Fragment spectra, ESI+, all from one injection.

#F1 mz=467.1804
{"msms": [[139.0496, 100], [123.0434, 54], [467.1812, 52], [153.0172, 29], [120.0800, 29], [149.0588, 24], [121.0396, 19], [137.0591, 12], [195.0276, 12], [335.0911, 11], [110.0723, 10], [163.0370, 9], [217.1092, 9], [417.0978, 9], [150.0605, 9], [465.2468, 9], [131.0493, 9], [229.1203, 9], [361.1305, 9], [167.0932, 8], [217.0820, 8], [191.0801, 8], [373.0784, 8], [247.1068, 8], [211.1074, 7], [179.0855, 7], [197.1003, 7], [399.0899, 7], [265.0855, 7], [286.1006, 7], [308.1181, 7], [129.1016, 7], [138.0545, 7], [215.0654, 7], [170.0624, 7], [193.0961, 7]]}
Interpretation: Small ions: 139.0496 C6H7N2O2+, 138.0545 C7H8NO2+, 129.1016 C6H13N2O+, 123.0434 C7H7O2+, 120.0800 C8H10N+. Possible markers: 120.0800 (phenylalanine immonium). Formula: undetermined. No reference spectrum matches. Elutes at 3.9 min.

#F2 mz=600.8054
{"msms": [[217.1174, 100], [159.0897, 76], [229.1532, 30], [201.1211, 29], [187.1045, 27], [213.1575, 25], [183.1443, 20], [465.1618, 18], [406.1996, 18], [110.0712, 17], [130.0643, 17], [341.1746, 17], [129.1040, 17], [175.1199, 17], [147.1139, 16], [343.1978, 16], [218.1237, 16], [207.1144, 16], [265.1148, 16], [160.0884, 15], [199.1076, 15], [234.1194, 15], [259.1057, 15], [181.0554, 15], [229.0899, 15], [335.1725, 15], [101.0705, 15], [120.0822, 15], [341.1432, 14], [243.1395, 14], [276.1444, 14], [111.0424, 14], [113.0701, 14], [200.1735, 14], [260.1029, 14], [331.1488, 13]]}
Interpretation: Small ions: 130.0643 C9H8N+, 113.0701 C5H9N2O+, 101.0705 C4H9N2O+. Possible markers: 130.0643 (indole methylene). Formula: undetermined. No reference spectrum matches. Elutes at 3.9 min.

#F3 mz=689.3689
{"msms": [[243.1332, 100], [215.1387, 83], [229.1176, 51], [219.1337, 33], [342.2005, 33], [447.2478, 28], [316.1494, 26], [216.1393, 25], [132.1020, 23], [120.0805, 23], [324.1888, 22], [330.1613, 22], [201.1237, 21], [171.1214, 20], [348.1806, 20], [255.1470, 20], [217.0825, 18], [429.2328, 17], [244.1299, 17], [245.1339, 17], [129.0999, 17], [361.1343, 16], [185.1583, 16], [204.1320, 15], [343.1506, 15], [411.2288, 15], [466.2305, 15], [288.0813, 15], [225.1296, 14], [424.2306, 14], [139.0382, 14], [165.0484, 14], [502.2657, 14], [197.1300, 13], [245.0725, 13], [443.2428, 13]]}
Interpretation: Small ions: 132.1020 C6H14NO2+, 120.0805 C8H10N+. Possible markers: 120.0805 (phenylalanine immonium). Formula: undetermined. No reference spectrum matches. Elutes at 3.9 min.

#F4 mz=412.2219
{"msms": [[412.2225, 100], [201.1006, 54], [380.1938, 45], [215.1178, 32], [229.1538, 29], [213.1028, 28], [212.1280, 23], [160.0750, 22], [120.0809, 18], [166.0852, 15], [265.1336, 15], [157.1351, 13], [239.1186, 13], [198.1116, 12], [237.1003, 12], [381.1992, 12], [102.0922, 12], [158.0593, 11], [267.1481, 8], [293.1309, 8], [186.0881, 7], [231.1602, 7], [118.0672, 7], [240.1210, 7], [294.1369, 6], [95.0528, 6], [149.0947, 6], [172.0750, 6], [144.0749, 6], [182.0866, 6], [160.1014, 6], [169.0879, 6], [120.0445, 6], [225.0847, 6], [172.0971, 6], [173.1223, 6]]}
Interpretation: Neutral losses: CH4O to 380.1938. Small ions: 120.0809 C8H10N+. Possible markers: 120.0809 (phenylalanine immonium). Formula: undetermined. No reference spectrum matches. Elutes at 4.0 min.

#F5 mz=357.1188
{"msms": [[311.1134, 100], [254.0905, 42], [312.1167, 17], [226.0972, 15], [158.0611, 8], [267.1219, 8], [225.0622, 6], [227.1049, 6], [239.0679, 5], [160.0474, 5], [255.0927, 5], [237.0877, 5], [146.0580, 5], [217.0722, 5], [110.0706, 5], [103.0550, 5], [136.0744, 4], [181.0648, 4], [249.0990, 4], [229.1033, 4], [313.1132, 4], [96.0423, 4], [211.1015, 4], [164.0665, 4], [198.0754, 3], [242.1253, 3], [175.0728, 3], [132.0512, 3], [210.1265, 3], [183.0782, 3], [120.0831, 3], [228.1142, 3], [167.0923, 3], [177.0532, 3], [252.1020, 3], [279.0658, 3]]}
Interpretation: Neutral losses: CH2O2 to 311.1134. Ranked ion formulas (unconfirmed): C17H17N4O5+ (score 0.62, explains 78%). The first would be C17H16N4O5 as [M+H]+. If C17H17N4O5+: fragment formulas: 311.1134 C16H15N4O3+, 267.1219 C15H15N4O+, 254.0905 C14H12N3O2+, 227.1049 C15H15O2+, 226.0972 C13H12N3O+, 181.0648 C13H9O+, 136.0744 C8H10NO+, 110.0706 C5H8N3+. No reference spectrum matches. Elutes at 4.0 min.

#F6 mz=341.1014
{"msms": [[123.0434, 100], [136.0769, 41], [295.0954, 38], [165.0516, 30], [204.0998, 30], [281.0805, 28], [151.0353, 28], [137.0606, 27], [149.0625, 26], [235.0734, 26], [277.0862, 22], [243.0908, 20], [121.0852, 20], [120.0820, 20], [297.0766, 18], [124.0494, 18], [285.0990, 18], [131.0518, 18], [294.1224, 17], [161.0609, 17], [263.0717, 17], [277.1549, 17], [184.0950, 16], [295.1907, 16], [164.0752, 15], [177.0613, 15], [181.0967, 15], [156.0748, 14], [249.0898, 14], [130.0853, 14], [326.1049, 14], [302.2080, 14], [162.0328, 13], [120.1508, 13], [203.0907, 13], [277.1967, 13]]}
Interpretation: Neutral losses: CH2O2 to 295.0954, C2H4O2 to 281.0805. Small ions: 123.0434 C7H7O2+, 121.0852 C5H13O3+. Formula: undetermined. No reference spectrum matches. Elutes at 4.0 min.

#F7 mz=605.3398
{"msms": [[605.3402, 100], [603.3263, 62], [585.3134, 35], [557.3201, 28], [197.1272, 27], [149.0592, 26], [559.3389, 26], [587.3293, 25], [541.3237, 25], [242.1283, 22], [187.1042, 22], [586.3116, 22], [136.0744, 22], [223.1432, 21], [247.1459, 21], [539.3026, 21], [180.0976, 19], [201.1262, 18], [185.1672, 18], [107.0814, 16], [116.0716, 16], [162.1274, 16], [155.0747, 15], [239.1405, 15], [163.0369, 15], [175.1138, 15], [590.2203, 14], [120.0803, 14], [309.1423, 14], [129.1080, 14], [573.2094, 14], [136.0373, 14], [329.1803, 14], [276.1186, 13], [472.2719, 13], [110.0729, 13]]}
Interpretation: Neutral losses: H2O to 587.3293, CH2O2 + H2O to 541.3237. Small ions: 162.1274 C11H16N+, 120.0803 C8H10N+, 107.0814 C3H11N2O2+. Possible markers: 120.0803 (phenylalanine immonium). Ranked ion formulas (unconfirmed): C32H49N2O9+ (score 0.15, explains 72%). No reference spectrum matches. Elutes at 4.0 min.

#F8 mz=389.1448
{"msms": [[243.0867, 100, "C12H11N4O2+ (loss of C6H10O4)"], [389.1438, 79, "C18H21N4O6+ precursor"], [172.0846, 26], [188.0706, 20, "C11H10NO2+"], [214.0979, 18, "C14H14O2+•"], [244.0913, 17], [219.1044, 16], [243.1230, 15, "C13H15N4O+ (loss of C5H6O5)"], [262.1461, 14], [130.0654, 13, "C9H8N+"], [157.0741, 13], [216.0778, 13, "C13H12O3+•"], [359.1343, 13, "C17H19N4O5+ (loss of CH2O)"], [221.1265, 13, "C12H17N2O2+ (loss of C6H4N2O4)"], [293.1167, 12], [165.0780, 12, "C9H11NO2+•"], [147.0483, 12], [166.0850, 12, "C9H12NO2+"], [170.0632, 11], [193.1009, 11, "C15H13+ (loss of C3H8N4O6)"], [387.1876, 11], [285.1014, 11], [200.0708, 10], [325.1597, 10], [130.1011, 10], [133.0615, 10], [159.0892, 10], [117.0684, 10, "C9H9+"], [253.1212, 10], [110.0687, 10], [319.1223, 10], [171.0959, 9], [227.1154, 9], [239.1545, 9], [288.1248, 9], [198.0621, 9]]}
Interpretation: Tentative composition C18H21N4O6+. Confidence 0.56. Elutes at 4.1 min.
Ranked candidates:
- Cc1cc2nc3c(=O)[nH]c(=O)nc-3n(CC(O)C(O)C(O)C=CO)c2cc1C as [M+H]+ (in silico) (0.10)
- Galactoflavin, Cc1cc2nc3c(=O)[nH]c(=O)nc-3n(CC(O)C(O)C(O)C(O)CO)c2cc1C as [M+H-H2O]+ (0.06)
- Cc1cc2nc3c(=O)[nH]c(=O)nc-3n(CC(O)C3OCOC3CO)c2cc1C as [M+H]+ (0.03)
- none of these (0.81)

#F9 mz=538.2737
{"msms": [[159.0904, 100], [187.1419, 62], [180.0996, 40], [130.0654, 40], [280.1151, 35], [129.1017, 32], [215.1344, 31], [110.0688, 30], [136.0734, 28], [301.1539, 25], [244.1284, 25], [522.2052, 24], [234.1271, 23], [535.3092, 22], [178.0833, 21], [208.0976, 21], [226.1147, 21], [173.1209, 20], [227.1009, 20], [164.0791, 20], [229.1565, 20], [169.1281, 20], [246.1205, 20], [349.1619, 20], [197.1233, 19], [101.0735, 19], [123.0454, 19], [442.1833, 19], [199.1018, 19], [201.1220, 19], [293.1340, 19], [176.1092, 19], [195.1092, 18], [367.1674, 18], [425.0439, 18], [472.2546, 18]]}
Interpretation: Small ions: 159.0904 C10H11N2+, 129.1017 C6H13N2O+. Possible markers: 159.0904 (tryptophan immonium). Formula: undetermined. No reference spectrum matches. Elutes at 4.1 min.

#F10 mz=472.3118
{"msms": [[228.1329, 100, "C10H18N3O3+"], [117.1019, 71, "C5H13N2O+"], [211.1073, 62, "C10H15N2O3+"], [197.1270, 51, "C10H17N2O2+"], [194.0802, 38, "C10H12NO3+"], [196.1431, 32, "C10H18N3O+"], [245.1829, 29], [153.0143, 28, "C2H5N2O6+"], [229.1339, 25], [355.2304, 23], [152.0686, 23, "C6H8N4O+•"], [215.1377, 21, "C10H19N2O3+"], [214.1567, 20], [205.0972, 18, "C11H13N2O2+"], [132.0990, 18], [342.2242, 17], [183.0836, 17], [120.0812, 16, "C8H10N+"], [180.0987, 15], [169.1330, 15, "C9H17N2O+"], [245.0967, 14], [230.0793, 14, "C13H12NO3+"], [185.0615, 13], [177.0588, 13], [200.1375, 13, "C9H18N3O2+"], [243.1317, 13], [129.0640, 12], [213.1206, 12, "C8H15N5O2+•"], [211.1397, 12, "C6H19N4O4+"], [152.1046, 12, "C7H12N4+•"], [149.0573, 12, "C7H7N3O+•"], [341.2129, 11], [241.1208, 11, "C16H17O2+"], [212.1105, 11], [294.1599, 11], [301.0925, 11]]}
Interpretation: Tentative composition C22H42N5O6+. Confidence 0.52. Elutes at 4.1 min.

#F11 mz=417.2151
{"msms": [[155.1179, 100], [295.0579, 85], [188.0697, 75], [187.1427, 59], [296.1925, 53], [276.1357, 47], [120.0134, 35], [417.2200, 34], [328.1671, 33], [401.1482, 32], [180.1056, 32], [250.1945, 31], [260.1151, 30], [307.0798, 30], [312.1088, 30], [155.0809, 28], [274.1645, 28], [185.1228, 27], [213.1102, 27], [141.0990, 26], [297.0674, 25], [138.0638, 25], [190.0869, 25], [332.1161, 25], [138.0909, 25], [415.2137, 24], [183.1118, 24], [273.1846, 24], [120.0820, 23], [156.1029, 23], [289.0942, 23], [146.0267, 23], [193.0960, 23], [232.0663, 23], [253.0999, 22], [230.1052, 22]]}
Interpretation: Small ions: 155.1179 C8H15N2O+, 155.0809 C7H11N2O2+, 138.0909 C8H12NO+. Formula: undetermined. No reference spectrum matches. Elutes at 4.1 min.

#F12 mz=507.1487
{"msms": [[265.0688, 100, "C12H10N4NaO2+"], [243.0869, 23], [266.0714, 18], [280.0680, 9, "C13H11N3NaO3+"], [283.0837, 7], [244.0893, 6], [215.1410, 5], [271.0629, 5], [335.0648, 5], [267.0775, 4], [172.0893, 3], [120.0815, 3], [198.0672, 3], [299.0432, 3], [196.1012, 3], [229.1513, 3], [180.1062, 3], [225.0733, 3], [227.0922, 3], [260.1184, 3], [322.1290, 3], [124.0750, 3], [206.0820, 3], [297.1223, 3], [330.1483, 3], [300.1369, 3], [185.0958, 2], [220.0927, 2], [346.1384, 2], [127.0911, 2], [110.0714, 2], [156.0773, 2], [281.0341, 2], [202.0618, 2], [245.0907, 2], [303.1624, 2]]}
Interpretation: Tentative composition C24H20N8NaO4+. Confidence 0.79. Elutes at 4.3 min.

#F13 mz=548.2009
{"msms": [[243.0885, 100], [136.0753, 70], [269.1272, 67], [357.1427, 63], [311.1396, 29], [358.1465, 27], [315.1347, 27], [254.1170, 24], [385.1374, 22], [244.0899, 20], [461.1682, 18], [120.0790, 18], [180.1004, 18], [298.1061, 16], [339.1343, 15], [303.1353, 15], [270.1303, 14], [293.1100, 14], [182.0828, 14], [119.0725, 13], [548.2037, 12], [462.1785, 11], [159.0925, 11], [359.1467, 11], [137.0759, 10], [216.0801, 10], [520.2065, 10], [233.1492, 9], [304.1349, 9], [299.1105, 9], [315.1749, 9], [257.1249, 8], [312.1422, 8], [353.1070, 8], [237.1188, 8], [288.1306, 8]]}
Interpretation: Small ions: 136.0753 C8H10NO+. Possible markers: 136.0753 (tyrosine immonium). Formula: undetermined. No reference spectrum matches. Elutes at 4.4 min.

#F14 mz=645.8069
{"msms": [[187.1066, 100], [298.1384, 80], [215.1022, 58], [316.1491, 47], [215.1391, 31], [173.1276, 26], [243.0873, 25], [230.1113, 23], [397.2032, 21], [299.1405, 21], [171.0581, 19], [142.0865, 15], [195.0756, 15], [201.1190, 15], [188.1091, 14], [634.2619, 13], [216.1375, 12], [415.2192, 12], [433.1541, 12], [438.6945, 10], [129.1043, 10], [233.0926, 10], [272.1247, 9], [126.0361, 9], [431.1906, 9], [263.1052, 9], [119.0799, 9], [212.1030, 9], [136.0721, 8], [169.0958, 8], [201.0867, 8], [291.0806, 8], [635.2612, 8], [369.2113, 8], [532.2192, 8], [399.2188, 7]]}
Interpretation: Small ions: 173.1276 C8H17N2O2+. Formula: undetermined. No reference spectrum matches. Elutes at 4.4 min.

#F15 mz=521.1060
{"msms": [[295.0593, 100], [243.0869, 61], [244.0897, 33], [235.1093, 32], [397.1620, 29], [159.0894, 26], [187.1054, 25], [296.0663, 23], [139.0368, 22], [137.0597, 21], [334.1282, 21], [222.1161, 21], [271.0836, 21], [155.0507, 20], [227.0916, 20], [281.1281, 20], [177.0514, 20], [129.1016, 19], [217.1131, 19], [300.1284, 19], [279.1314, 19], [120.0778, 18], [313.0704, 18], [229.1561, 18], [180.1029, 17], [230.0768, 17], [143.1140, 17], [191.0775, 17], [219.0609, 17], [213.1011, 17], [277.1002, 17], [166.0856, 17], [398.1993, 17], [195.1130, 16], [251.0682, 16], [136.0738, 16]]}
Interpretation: Small ions: 137.0597 C8H9O2+, 129.1016 C6H13N2O+. Formula: undetermined. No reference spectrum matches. Elutes at 4.4 min.

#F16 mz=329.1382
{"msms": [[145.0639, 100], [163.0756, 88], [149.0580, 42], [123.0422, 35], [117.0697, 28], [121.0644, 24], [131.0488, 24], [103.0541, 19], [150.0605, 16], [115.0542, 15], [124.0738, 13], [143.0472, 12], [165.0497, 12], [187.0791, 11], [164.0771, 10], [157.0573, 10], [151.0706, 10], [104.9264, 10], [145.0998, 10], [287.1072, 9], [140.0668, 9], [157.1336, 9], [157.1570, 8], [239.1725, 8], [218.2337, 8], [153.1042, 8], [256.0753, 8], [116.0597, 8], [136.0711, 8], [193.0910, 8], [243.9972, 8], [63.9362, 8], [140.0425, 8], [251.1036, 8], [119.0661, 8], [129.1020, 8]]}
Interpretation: Likely formula C19H20O5 ([M+H]+, ion C19H21O5+). Elutes at 4.4 min.

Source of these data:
Organisms in the study include: Homo sapiens, Rattus norvegicus
MS platform: maXis
Preparation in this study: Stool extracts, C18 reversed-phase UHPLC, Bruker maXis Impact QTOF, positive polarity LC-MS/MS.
Material: stool
Method: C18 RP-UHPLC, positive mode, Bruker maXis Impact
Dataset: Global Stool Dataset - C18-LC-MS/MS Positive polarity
Keywords: Stool
